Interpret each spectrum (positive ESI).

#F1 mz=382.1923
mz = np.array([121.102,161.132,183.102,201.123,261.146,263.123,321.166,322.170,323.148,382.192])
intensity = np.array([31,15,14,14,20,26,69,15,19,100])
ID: Low-mass fragments fit 161.132 C12H17+. No confident formula. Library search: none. tR 275 s.

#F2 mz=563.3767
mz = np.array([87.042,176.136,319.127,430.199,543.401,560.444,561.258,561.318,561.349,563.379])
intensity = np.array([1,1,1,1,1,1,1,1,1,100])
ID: Composition C27H56NaO10+; not identified further. Another ion of the same compound would help confirm this. tR 278 s.

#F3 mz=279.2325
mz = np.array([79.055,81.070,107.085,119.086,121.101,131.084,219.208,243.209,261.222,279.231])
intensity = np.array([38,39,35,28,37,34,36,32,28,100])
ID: Composition C18H31O2+; not identified further. tR 301 s.

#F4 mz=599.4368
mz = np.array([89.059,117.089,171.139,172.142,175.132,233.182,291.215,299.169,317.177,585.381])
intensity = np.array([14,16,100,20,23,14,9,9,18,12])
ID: Composition C30H63O11+; not identified further. A better scan would help confirm this. tR 295 s.

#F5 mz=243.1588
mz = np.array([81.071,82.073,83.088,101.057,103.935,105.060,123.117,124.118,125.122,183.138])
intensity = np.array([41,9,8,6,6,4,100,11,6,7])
label = ["","","","","","","C9H15+ (C4H8O4 lost)","","","C11H19O2+ (C2H4O2 lost)"]
ID: Likely formula C13H22O4 ([M+H]+, ion C13H23O4+). A better scan would help confirm this. Estimated probability 0.88. tR 297 s.

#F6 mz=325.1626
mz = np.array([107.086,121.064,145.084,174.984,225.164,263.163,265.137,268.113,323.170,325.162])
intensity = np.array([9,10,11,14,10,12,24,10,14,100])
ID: Best ion formula, uncertain: C15H26NaO6+. A better scan would help confirm this. tR 290 s.

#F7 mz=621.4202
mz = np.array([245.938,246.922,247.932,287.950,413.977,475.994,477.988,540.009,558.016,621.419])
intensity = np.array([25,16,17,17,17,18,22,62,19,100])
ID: Best ion formula, uncertain: C30H62NaO11+. Another ion of the same compound would help confirm this. Much of the strong signal is not assigned to this ion. tR 295 s.

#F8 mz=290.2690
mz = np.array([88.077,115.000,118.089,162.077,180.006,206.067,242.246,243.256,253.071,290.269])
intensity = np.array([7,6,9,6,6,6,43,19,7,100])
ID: Composition C16H36NO3+; not identified further. A better scan would help confirm this. tR 293 s.

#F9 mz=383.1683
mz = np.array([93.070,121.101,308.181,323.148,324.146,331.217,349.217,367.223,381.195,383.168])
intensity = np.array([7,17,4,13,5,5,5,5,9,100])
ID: Best ion formula, uncertain: C17H28NaO8+. A better scan would help confirm this. tR 271 s.

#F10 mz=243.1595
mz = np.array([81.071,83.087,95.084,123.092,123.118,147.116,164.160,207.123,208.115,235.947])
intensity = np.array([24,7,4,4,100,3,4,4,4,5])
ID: Composition C13H23O4+; not identified further. A better scan would help confirm this. tR 296 s.

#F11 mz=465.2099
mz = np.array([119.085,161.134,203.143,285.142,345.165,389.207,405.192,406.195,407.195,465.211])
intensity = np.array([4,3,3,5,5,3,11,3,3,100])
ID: Best ion formula, uncertain: C22H34NaO9+. tR 283 s.

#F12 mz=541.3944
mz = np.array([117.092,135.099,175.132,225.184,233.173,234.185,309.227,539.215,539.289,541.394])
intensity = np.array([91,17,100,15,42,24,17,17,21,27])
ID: Likely PPG (9), CC(O)COC(C)COC(C)COC(C)COC(C)COC(C)COC(C)COC(C)COC(C)CO (C27H56O10, [M+H]+). tR 278 s.

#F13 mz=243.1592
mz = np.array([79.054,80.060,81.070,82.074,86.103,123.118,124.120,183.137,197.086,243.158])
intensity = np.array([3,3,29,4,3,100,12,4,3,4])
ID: Composition C13H23O4+; not identified further. A better scan would help confirm this. tR 295 s.

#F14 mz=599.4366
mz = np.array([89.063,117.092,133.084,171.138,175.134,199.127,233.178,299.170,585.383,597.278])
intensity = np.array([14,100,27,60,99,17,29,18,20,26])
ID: Composition C30H63O11+; not identified further. A better scan would help confirm this. tR 297 s.

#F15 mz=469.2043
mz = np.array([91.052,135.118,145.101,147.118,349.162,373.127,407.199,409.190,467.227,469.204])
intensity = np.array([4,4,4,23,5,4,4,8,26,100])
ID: Composition C21H34NaO10+; not identified further. A better scan would help confirm this. tR 288 s.

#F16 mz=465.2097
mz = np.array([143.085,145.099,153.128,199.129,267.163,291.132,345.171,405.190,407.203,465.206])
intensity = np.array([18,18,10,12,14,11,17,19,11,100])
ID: Best ion formula, uncertain: C22H34NaO9+. A better scan would help confirm this. tR 281 s.

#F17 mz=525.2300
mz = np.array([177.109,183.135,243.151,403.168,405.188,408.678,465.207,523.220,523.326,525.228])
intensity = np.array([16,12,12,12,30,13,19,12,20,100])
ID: Best ion formula, uncertain: C24H38NaO11+. A better scan would help confirm this. tR 284 s.

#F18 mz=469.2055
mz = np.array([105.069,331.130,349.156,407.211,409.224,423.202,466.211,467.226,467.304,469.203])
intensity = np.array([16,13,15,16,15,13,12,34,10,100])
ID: Best ion formula, uncertain: C21H34NaO10+. A better scan would help confirm this. tR 286 s.

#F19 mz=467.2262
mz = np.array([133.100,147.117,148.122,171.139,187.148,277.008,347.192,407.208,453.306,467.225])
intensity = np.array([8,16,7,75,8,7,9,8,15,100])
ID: Best ion formula, uncertain: C22H36NaO9+. A better scan would help confirm this. tR 291 s.

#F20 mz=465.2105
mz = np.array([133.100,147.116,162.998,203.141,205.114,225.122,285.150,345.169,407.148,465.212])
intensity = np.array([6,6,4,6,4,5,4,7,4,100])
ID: Best ion formula, uncertain: C22H34NaO9+. A better scan would help confirm this. tR 282 s.

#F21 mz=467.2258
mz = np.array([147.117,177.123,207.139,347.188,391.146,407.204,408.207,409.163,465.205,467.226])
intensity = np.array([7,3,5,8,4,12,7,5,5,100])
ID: Best ion formula, uncertain: C22H36NaO9+. A better scan would help confirm this. tR 290 s.

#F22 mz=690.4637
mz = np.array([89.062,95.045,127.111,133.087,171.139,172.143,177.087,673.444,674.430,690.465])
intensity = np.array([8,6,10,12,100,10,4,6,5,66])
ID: Best ion formula, uncertain: C32H68NO14+. tR 297 s.

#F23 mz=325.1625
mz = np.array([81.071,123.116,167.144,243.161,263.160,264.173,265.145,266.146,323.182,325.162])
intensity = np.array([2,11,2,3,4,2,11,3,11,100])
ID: Best ion formula, uncertain: C15H26NaO6+. A better scan would help confirm this. tR 294 s.

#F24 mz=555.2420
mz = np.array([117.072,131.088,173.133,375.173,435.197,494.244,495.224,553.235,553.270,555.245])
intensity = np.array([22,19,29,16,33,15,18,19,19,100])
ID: No confident formula. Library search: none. tR 300 s.

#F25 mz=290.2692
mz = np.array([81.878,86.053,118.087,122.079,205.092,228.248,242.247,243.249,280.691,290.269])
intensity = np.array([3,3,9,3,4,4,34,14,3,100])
label = ["","","C5H12NO2+ (C11H24O lost)","","","","C15H32NO+ (CH4O2 lost)","","","C16H36NO3+ (precursor)"]
ID: Likely formula C16H35NO3 ([M+H]+, ion C16H36NO3+). A better scan would help confirm this. Estimated probability 0.80. tR 296 s.

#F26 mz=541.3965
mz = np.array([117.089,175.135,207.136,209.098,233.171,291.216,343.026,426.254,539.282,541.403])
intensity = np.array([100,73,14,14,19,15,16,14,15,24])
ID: Best ion formula, uncertain: C27H57O10+. Much of the strong signal is not assigned to this ion. tR 277 s.

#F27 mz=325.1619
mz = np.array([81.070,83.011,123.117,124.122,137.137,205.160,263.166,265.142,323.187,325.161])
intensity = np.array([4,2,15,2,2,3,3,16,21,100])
label = ["C6H9+","","C9H15+","","","","","","","C15H26NaO6+ (precursor)"]
ID: Best ion formula, uncertain: C15H26NaO6+. A better scan would help confirm this. Estimated probability 0.71. tR 297 s.

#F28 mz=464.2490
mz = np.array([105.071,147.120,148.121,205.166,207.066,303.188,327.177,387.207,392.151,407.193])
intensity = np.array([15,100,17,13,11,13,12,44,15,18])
label = ["","C8H19S+","","","C12H7N4+","C18H27N2S+ (C8H7N3O lost)","C21H27OS+ (C5H7N5 lost)","C20H29N5OS+•","C21H22N5OS+ (C5H12 lost)",""]
ID: Best ion formula, uncertain: C26H34N5OS+. A better scan would help confirm this. Estimated probability 0.77. tR 288 s.

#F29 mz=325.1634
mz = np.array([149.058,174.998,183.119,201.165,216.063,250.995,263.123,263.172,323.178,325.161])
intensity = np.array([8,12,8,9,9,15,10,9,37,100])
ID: Best ion formula, uncertain: C15H26NaO6+. A better scan would help confirm this. tR 291 s.

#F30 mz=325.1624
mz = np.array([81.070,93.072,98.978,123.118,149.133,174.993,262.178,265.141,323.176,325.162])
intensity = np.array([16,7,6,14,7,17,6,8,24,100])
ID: Best ion formula, uncertain: C15H26NaO6+. A better scan would help confirm this. tR 290 s.

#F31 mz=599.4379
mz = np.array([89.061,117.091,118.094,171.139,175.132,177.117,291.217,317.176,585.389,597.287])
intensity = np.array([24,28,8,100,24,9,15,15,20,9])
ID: Best ion formula, uncertain: C30H63O11+. A better scan would help confirm this. tR 296 s.

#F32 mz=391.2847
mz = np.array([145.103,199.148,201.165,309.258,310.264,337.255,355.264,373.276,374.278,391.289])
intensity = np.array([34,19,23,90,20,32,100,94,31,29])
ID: Tentatively 12-Ketolithocholic acid, CC(CCC(=O)O)C1CCC2C3CCC4CC(O)CCC4(C)C3CC(=O)C12C (C24H38O4, [M+H]+). tR 300 s.

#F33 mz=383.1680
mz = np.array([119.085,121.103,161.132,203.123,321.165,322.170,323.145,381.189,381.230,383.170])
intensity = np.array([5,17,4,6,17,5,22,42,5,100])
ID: Low-mass fragments fit 161.132 C12H17+, 119.085 C9H11+. No confident formula. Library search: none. tR 273 s.

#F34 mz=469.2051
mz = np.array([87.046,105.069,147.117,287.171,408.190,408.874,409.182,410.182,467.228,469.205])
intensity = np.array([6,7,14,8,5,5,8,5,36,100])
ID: Composition C21H34NaO10+; not identified further. A better scan would help confirm this. tR 287 s.

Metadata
Organism or sample type: Homo sapiens
Instrument: maXis impact HD
Sample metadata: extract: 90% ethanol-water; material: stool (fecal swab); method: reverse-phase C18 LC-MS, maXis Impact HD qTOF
Dataset: American Gut Phase 1 - Metabolomics
Repository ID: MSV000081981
